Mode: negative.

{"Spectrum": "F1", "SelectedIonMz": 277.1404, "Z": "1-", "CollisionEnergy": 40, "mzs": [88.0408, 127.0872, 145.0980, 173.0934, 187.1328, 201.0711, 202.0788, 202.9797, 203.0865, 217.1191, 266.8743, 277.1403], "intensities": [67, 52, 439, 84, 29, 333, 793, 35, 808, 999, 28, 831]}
Mass differences fit C2H4O2 to 217.1191, C5H8O4 to 145.0980. By mass alone: 173.0934 C7H13N2O3-, 145.0980 C6H13N2O2-, 88.0408 C3H6NO2-. Formula: undetermined. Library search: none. Retention time: 4.4 min.

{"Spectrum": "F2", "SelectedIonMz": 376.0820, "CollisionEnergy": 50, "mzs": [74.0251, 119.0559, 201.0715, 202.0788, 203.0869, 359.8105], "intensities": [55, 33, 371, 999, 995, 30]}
By mass alone: 74.0251 C2H4NO2-. Tentative formulas, best first: C21H14NO6- 0.34. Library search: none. Retention time: 4.4 min.

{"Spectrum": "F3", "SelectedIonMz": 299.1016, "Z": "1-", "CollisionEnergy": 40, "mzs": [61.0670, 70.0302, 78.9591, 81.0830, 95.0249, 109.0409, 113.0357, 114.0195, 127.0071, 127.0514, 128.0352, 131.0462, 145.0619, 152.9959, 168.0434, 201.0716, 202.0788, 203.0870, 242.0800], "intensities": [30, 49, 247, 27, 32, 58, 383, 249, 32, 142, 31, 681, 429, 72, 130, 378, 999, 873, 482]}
By mass alone: 145.0619 C5H9N2O3-, 127.0514 C5H7N2O2-, 114.0195 C4H4NO3-, 113.0357 C4H5N2O2-, 109.0409 C5H5N2O-. Formula: undetermined. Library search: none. Retention time: 4.4 min.

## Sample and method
Instrument: Thermo Orbitrap Exploris 120
Run type: pooled QC
This injection: material: Colon; chromatography: HILIC; Premier ZHILIC column (2.1 × 100 mm, 1.7 μm)
Dataset: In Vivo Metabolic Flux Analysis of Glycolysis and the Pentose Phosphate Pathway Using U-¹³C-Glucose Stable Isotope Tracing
